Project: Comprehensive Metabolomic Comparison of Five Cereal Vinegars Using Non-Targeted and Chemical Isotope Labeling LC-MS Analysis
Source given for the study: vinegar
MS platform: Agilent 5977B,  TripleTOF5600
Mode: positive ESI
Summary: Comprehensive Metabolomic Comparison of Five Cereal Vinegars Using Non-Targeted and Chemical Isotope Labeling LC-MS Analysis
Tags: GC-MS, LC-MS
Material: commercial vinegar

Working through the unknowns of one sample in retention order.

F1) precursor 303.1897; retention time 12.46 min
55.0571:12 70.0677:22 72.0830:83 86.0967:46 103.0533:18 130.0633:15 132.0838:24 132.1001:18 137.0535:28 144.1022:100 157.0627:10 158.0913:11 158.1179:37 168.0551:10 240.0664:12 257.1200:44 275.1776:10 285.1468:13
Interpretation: Ion formula probably C14H27N2O5+.

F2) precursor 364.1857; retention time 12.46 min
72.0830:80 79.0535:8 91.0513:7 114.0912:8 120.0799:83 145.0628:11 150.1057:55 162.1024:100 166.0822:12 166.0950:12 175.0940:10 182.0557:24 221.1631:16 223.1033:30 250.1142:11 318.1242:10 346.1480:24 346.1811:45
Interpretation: Ion formula probably C18H26N3O5+.

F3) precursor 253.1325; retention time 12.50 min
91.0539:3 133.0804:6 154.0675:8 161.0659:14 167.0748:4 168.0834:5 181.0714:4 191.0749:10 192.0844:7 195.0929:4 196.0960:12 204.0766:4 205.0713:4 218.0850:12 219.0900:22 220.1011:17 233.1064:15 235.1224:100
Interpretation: Losses from the precursor: H2O to 235.1224. Tentative formulas, best first: C16H17N2O+ 0.97. If right, neutral C16H16N2O, [M+H]+. If C16H17N2O+: assigned ions: 235.1224 C16H15N2+, 195.0929 C13H11N2+. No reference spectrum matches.

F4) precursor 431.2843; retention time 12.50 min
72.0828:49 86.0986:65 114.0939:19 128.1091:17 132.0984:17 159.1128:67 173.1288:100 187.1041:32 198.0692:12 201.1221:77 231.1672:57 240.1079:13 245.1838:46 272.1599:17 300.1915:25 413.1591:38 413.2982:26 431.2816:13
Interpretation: Ion formula probably C20H39N4O6+.

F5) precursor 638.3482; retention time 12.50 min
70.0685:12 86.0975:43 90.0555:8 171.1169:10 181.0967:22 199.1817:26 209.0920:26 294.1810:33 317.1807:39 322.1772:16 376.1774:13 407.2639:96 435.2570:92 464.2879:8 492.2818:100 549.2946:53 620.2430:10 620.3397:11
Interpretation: Losses from the precursor: H2O to 620.3397. By mass alone: 171.1169 C13H15+, 90.0555 C3H8NO2+, 86.0975 C5H12N+. Possible markers: 86.0975 (leucine or isoleucine immonium). No formula scored well. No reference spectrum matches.

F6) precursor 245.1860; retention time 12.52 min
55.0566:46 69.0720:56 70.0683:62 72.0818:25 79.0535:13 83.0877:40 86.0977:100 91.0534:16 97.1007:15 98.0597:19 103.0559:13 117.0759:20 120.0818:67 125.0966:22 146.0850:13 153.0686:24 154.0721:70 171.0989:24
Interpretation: By mass alone: 125.0966 C8H13O+, 97.1007 C7H13+, 72.0818 C4H10N+. No formula scored well. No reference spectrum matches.

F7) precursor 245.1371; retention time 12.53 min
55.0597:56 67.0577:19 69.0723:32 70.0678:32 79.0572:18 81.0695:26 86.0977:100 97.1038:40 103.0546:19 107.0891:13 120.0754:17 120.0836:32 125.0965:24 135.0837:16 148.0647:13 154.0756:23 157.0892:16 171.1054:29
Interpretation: Losses from the precursor: C3H9NO2 to 154.0756. By mass alone: 103.0546 C8H7+, 81.0695 C6H9+. No formula scored well. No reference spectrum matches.

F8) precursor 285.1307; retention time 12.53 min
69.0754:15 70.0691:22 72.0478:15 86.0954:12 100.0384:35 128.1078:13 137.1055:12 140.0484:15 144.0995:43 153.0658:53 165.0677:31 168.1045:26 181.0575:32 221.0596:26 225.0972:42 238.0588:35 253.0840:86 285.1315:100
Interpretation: By mass alone: 86.0954 C5H12N+. No formula scored well. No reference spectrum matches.

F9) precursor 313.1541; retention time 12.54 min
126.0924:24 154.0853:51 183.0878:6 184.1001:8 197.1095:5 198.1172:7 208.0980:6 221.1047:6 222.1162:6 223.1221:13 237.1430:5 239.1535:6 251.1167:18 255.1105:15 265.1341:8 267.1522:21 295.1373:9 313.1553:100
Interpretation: Losses from the precursor: C2H2O3 to 239.1535. By mass alone: 126.0924 C7H12NO+. No formula scored well. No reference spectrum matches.

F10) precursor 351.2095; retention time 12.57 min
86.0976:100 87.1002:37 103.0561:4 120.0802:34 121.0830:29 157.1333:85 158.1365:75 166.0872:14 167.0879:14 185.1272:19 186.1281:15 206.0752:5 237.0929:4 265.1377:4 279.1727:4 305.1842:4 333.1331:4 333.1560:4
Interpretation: Tentatively Ile-Ala-Phe, CCC(C)C(N)C(=O)NC(C)C(=O)NC(Cc1ccccc1)C(=O)O or a related isomer (C18H27N3O4, [M+H]+). Class: Polypeptides. What was isolated is the M+1 isotope of that ion.

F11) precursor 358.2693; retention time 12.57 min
69.0719:9 86.0976:100[C5H12N+] 144.1020:5[C7H14NO2+] 187.1452:4 199.1799:71[C11H23N2O+] 227.1755:24[C12H23N2O2+] 245.1839:12
Interpretation: C18H36N3O4+; most likely C18H35N3O4 as [M+H]+. No structure assigned.
Chance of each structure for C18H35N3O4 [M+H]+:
Leu-leu-leu, CC(C)CC(N)C(=O)NC(CC(C)C)C(=O)NC(CC(C)C)C(=O)O (0.15)
Ile-Ile-Ile, CCC(C)C(N)C(=O)NC(C(=O)NC(C(=O)O)C(C)CC)C(C)CC (0.04)
none of these (0.81)

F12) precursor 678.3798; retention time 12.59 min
86.0997:30 136.0710:42[C3H10N3O3+] 199.1803:41[C11H23N2O+] 213.1203:100[C5H17N4O5+] 227.1691:44 284.1952:91 296.1207:37[C8H18N5O7+] 327.2018:92 349.1802:51[C23H25O3+] 353.1732:41 355.2706:41[C18H35N4O3+] 377.1791:56 452.2258:50 466.2665:31[C22H36N5O6+] 603.3258:53 632.2205:41 660.2351:65 661.3855:37
Interpretation: C32H52N7O9+; most likely C32H51N7O9 as [M+H]+. No structure assigned. A better scan would help confirm this.

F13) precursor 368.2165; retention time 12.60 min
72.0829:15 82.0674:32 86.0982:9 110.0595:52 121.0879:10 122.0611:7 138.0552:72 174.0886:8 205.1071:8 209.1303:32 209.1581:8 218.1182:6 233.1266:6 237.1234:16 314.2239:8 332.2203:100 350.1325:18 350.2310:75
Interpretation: Ion formula probably C18H30N3O5+. Another ion of the same compound would help confirm this.

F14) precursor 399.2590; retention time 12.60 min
70.0671:20 75.0578:8 84.0463:4 86.0974:91[C5H12N+] 116.0711:49[C5H10NO2+] 130.0500:11[C5H8NO3+] 138.0340:4 143.1171:100[C7H15N2O+] 147.0788:11[C8H9N3+•] 153.9954:31 165.0452:4 171.1111:46 207.0575:5 225.0659:35 229.1526:47 239.1655:5[C14H23O3+] 239.1796:9 284.1932:23
Interpretation: Tentatively CCC(C)C(NC(=O)C1CCCN1C(=O)C(NC(=O)C(C)N)C(C)C)C(=O)O or a related isomer (C19H34N4O5, [M+H]+). A better scan would help confirm this.
Chance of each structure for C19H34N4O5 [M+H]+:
CCC(C)C(NC(=O)C1CCCN1C(=O)C(NC(=O)C(C)N)C(C)C)C(=O)O (0.32)
CC(C)CC(NC(=O)C1CCCN1C(=O)C(NC(=O)C(C)N)C(C)C)C(=O)O (in silico) (0.03)
none of these (0.65)

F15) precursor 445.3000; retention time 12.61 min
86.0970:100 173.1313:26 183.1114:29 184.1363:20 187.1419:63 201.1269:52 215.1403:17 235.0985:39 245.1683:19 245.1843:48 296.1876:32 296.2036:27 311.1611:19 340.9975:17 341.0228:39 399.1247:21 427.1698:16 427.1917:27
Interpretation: By mass alone: 86.0970 C5H12N+. Possible markers: 86.0970 (leucine or isoleucine immonium). No formula scored well. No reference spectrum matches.
